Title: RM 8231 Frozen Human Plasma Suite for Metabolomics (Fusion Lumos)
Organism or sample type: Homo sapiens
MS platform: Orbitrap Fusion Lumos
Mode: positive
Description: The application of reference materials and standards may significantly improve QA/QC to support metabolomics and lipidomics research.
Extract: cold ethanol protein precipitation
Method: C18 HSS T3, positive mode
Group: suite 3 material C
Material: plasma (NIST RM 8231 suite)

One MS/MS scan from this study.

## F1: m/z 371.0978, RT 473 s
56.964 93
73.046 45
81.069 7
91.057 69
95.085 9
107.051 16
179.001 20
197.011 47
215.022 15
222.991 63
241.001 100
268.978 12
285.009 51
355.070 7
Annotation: Fragments with one fitting formula: 95.085 C7H11+, 81.069 C6H9+. Formula: undetermined. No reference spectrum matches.
